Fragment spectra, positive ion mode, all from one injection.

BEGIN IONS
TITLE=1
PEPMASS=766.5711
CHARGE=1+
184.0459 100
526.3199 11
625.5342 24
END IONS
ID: Best ion formula, uncertain: C44H81NO7P+. Retention time: 3315 s.

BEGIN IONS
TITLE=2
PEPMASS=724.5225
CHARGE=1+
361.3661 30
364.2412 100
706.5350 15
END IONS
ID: Best ion formula, uncertain: C41H75NO7P+. A better scan would help confirm this. Retention time: 3320 s.

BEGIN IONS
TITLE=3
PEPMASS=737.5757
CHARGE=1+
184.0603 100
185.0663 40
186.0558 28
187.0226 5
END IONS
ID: Best ion formula, uncertain: C39H82N2O8P+. A better scan would help confirm this. Confidence 0.80. Retention time: 3323 s.
Peak assignments: 184.0603 C8H10NO4+

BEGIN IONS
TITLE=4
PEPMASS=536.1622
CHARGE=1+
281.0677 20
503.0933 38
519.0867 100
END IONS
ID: Reads as siloxane background ion. A better scan would help confirm this. Confidence 0.93. Retention time: 3327 s.

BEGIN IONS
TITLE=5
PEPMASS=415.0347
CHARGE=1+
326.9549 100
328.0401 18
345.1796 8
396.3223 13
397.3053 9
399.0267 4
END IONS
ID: Reads as inorganic or metal-containing ion. A better scan would help confirm this. Confidence 0.78. Retention time: 3332 s.

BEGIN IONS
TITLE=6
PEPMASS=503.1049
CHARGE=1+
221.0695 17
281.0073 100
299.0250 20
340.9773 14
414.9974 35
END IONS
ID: Reads as siloxane background ion. A better scan would help confirm this. Confidence 0.93. Retention time: 3333 s.

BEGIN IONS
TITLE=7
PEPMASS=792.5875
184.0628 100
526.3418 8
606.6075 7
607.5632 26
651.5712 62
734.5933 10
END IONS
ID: Best ion formula, uncertain: C46H83NO7P+. A better scan would help confirm this. Some main peaks are unassigned, so the spectrum may be mixed. Retention time: 3335 s.

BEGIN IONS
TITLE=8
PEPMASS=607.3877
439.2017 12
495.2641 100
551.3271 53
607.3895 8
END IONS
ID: Likely formula C38H55O4P ([M+H]+, ion C38H56O4P+). Confidence 0.86. Retention time: 3336 s.
Chance of each structure for C38H55O4P [M+H]+: CC(C)(C)c1ccc(OP(=O)(Oc2ccc(C(C)(C)C)cc2C(C)(C)C)Oc2ccc(C(C)(C)C)cc2C(C)(C)C)cc1 (in silico) (0.16); (2-tert-butylphenyl) bis(2,4-ditert-butylphenyl) phosphate, CC(C)(C)c1ccc(OP(=O)(Oc2ccccc2C(C)(C)C)Oc2ccc(C(C)(C)C)cc2C(C)(C)C)c(C(C)(C)C)c1 (0.04); something else (0.80)
Peak assignments: 439.2017 C26H32O4P+ (C12H24 lost); 495.2641 C30H40O4P+ (C8H16 lost); 551.3271 C34H48O4P+ (C4H8 lost); 607.3895 C38H56O4P+ precursor

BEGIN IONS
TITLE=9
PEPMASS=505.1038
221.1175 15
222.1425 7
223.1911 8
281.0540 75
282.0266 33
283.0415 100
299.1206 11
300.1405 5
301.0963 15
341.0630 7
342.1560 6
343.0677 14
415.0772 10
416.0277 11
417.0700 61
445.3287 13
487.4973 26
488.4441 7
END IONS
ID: Reads as siloxane background ion. A better scan would help confirm this. Confidence 0.93. Retention time: 3341 s.

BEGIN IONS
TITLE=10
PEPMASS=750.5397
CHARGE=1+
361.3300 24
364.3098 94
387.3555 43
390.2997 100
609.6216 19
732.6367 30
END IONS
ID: Ion formula C43H77NO7P+; adduct and structure open. Likely class: Glycerophospholipids. A better scan would help confirm this. Confidence 0.98. Retention time: 3347 s.
Peak assignments: 361.3300 C21H45O4+; 390.2997 C24H40NO3+

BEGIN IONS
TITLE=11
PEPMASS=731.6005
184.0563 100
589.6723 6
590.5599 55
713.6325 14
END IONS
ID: Best ion formula, uncertain: C41H84N2O6P+. A better scan would help confirm this. Some main peaks are unassigned, so the spectrum may be mixed. Retention time: 3350 s.

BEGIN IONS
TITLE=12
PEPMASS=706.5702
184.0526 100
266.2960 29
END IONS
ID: Best ion formula, uncertain: C39H81NO7P+. A better scan would help confirm this. Retention time: 3361 s.

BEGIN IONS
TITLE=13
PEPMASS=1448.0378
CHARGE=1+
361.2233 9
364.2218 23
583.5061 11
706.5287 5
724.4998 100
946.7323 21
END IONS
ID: Best ion formula, uncertain: C82H149N2O14P2+. This ion alone may not settle the call. Some main peaks are unassigned, so the spectrum may be mixed. Retention time: 3366 s.

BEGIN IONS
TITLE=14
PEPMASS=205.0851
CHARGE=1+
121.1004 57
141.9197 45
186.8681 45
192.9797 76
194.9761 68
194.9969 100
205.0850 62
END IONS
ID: Best ion formula, uncertain: C12H13O3+. A better scan would help confirm this. Retention time: 3369 s.

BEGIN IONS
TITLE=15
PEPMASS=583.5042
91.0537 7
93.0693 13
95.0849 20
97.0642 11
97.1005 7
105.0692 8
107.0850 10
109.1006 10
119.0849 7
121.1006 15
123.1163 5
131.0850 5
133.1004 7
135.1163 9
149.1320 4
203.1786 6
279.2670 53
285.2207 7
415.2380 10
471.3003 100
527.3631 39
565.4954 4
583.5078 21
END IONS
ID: By mass alone: 135.1163 C10H15+, 133.1004 C10H13+, 121.1006 C9H13+, 119.0849 C9H11+, 109.1006 C8H13+, 107.0850 C8H11+, 105.0692 C8H9+, 97.1005 C7H13+, 97.0642 C6H9O+, 95.0849 C7H11+, 93.0693 C7H9+, 91.0537 C7H7+. No confident formula. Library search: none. Retention time: 3372 s.

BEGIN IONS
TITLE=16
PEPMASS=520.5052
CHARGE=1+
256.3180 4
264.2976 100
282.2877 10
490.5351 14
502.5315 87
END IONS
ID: Ion formula C34H66NO2+; adduct and structure open. A better scan would help confirm this. Some main peaks are unassigned, so the spectrum may be mixed. Retention time: 3375 s.

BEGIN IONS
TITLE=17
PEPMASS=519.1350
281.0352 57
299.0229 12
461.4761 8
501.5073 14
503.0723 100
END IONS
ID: Reads as siloxane background ion. A better scan would help confirm this. Confidence 0.87. Retention time: 3378 s.

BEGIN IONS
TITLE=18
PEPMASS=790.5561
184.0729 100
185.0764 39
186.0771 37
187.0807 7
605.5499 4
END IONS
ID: Likely formula C42H80NO10P ([M+H]+, ion C42H81NO10P+). Likely class: Glycerophospholipids. A better scan would help confirm this. Confidence 0.86. Retention time: 3381 s.
Peak assignments: 184.0729 C5H15NO4P+; 605.5499 C39H73O4+ (C3H8NO6P lost)

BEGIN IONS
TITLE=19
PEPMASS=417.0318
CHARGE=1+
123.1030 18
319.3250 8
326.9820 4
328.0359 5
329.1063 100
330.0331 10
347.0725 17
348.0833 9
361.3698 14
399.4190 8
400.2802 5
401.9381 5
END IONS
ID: Reads as inorganic or metal-containing ion. A better scan would help confirm this. Confidence 0.78. Retention time: 3387 s.

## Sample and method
Organism or sample type: Homo sapiens
Acquired on: LTQ Orbitrap Velos
Preparation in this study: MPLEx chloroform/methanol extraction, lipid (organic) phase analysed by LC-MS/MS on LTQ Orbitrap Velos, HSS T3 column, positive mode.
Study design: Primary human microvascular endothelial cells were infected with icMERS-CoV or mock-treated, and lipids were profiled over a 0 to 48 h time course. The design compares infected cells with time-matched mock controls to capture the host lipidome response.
Run details: method: lipidomics, positive mode, HSS T3 column, LTQ Orbitrap Velos; extract: MPLEx chloroform phase (lipids); material: primary human microvascular endothelial cells; treatment: icMERS-CoV infection; time: 24 h
Study: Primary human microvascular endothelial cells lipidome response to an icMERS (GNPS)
Keywords: omics, lipidomics, MERS-CoV
MassIVE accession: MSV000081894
